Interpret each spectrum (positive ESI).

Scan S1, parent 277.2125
151.1482[15] = C11H19+;
219.2119[13] = C16H27+ (loss of C2H2O2);
227.1383[12];
275.2740[11];
277.2149[100] = C18H29O2+ precursor
-> Tentative composition C18H29O2+. A better scan would help confirm this. Estimated probability 0.75. RT = 441 s

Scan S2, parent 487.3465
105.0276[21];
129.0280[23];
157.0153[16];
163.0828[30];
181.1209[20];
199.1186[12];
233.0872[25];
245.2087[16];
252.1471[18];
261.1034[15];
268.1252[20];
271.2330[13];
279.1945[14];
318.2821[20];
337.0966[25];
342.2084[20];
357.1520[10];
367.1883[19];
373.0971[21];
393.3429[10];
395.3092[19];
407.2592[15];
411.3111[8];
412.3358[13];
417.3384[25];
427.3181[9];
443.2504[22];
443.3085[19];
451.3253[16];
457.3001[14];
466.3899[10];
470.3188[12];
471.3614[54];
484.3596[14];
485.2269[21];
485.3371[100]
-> Formula candidates: C29H47N2O4+ (58% of fragment height). Precursor loses NH3 to 470.3188, 2 H2O to 451.3253. RT = 443 s

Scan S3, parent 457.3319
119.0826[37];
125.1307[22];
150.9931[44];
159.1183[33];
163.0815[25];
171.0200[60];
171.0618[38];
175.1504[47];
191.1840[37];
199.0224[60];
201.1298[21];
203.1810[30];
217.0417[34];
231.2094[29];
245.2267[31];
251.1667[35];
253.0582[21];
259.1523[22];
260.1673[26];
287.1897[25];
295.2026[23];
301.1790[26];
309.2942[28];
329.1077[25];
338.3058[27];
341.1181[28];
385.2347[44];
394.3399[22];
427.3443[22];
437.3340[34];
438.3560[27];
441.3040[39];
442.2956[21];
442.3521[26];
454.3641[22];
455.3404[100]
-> Tentative composition C27H46NaO4+. This ion alone may not settle the call. RT = 444 s

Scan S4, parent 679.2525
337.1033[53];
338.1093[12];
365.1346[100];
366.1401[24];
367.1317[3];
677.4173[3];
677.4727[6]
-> Formula candidates: C40H39O10+ (81% of fragment height); C33H43O15+ (84% of fragment height). RT = 435 s

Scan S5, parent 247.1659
124.0472[15];
124.0872[100] = C6H10N3+;
135.1175[17];
247.1642[31] = C12H19N6+ precursor
-> Tentative composition C12H19N6+. A better scan would help confirm this. Estimated probability 0.81. RT = 442 s

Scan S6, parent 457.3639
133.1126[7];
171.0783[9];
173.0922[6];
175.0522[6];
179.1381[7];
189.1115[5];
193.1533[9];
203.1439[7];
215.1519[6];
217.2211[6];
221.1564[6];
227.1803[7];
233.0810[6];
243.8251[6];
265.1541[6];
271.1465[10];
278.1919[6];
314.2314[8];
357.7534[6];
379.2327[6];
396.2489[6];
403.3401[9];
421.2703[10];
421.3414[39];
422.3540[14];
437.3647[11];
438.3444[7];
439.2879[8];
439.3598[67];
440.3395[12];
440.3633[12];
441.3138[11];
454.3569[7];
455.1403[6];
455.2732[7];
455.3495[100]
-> Tentative composition C30H49O3+. RT = 436 s

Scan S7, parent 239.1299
105.0328[19] = C7H5O+;
117.0920[14] = C6H13O2+;
123.0777[11];
125.0975[12] = C8H13O+;
163.0463[16];
163.0754[100] = C10H11O2+ (loss of C3H8O2);
210.1371[10]
-> Ion C13H19O4+, likely [M+H]+ of C13H18O4; structure open. Class: Benzene and substituted derivatives. Estimated probability 0.85. RT = 431 s.
Possible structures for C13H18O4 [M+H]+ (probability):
3-(3-hydroxypropoxy)propyl benzoate, O=C(OCCCOCCCO)c1ccccc1: 17%
1-(2-hydroxypropoxy)propan-2-yl benzoate, CC(O)COCC(C)OC(=O)c1ccccc1: 9%
1-(1-hydroxypropan-2-yloxy)propan-2-yl benzoate, CC(CO)OCC(C)OC(=O)c1ccccc1: 7%
2-(2-hydroxypropoxy)propyl benzoate, CC(O)COC(C)COC(=O)c1ccccc1: 6%
not listed: 61%

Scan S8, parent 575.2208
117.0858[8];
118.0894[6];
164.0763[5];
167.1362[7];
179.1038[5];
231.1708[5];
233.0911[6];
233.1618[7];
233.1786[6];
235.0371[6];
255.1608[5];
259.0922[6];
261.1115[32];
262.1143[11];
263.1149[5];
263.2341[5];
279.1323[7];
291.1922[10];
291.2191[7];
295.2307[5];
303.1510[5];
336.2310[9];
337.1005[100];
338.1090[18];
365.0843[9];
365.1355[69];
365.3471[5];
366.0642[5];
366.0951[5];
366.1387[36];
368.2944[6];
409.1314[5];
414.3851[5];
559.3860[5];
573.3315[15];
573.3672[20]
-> Tentative composition C31H36NaO9+. A better scan would help confirm this. RT = 437 s

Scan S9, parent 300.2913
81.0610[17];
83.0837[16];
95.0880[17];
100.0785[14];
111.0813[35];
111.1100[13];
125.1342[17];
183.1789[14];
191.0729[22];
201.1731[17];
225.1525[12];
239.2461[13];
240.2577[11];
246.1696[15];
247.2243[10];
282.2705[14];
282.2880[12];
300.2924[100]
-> Tentative composition C18H38NO2+. A better scan would help confirm this. RT = 431 s

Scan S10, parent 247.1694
121.0998[19] = C9H13+;
124.0884[100];
124.1571[5];
125.0937[21];
139.0954[24];
179.1453[16]
-> Tentative composition C16H23O2+. A better scan would help confirm this. Estimated probability 0.72. RT = 444 s

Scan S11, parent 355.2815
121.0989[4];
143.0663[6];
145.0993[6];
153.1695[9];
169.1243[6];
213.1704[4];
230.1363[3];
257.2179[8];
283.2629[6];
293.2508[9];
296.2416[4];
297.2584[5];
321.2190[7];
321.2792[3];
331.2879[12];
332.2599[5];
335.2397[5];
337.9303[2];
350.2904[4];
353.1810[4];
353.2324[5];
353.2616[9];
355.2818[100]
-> Tentative composition C21H39O4+. A better scan would help confirm this. RT = 437 s

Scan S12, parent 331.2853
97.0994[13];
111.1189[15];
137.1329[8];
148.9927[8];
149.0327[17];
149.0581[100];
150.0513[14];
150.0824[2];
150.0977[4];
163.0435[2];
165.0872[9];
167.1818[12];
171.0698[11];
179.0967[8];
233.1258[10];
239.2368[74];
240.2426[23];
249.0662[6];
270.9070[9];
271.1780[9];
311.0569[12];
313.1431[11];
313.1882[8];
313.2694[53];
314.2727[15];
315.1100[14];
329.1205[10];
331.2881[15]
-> Composition C19H39O4+; not identified further. A better scan would help confirm this. Some main peaks are unassigned, so the spectrum may be mixed. RT = 430 s

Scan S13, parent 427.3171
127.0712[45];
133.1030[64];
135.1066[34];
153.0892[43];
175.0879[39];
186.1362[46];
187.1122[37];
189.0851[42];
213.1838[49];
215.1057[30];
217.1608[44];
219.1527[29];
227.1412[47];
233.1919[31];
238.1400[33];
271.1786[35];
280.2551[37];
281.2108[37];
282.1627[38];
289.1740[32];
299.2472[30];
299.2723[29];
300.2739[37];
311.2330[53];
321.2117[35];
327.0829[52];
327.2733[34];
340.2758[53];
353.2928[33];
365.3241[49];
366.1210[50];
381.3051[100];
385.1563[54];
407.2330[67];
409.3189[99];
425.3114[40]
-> Tentative composition C28H43O3+. A better scan would help confirm this. RT = 437 s

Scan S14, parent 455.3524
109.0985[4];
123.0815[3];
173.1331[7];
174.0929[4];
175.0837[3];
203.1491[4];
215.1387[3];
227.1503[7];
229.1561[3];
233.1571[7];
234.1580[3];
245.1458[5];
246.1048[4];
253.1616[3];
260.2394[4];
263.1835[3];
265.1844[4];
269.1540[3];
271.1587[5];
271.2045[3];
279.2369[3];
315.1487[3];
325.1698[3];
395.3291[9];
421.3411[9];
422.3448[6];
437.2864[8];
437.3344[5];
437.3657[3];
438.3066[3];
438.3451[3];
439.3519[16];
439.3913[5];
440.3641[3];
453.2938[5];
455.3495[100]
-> Tentative composition C30H47O3+. RT = 435 s

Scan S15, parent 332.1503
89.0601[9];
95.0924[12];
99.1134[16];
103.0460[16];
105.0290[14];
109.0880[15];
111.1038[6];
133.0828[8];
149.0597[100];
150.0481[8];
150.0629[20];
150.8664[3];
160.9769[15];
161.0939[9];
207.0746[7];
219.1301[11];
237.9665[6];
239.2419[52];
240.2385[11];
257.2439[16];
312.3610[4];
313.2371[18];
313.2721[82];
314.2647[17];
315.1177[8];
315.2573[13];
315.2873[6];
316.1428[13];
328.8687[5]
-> Composition C18H22NO5+; not identified further. A better scan would help confirm this. Some main peaks are unassigned, so the spectrum may be mixed. RT = 429 s

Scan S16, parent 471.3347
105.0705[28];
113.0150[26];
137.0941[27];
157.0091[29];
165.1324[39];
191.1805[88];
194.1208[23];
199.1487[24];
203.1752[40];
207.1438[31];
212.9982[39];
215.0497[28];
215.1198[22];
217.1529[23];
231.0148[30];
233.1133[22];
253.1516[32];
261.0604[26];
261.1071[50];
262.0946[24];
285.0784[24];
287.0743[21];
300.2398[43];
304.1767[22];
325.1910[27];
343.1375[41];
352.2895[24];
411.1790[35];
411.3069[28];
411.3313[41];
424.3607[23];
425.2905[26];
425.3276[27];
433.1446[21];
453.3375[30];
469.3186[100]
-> Precursor loses CH2O2 to 425.3276. Small ions: 105.0705 C8H9+. RT = 437 s

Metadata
Species: Homo sapiens
MS platform: maXis
Preparation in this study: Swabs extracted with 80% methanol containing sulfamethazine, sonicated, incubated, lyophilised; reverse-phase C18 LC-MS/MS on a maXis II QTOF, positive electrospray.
This injection: extract: 80% methanol; material: skin swab; clinical group: deceased; method: reverse phase C18, positive ESI, maXis II; treatment: decomposition of donor body outdoors
Study: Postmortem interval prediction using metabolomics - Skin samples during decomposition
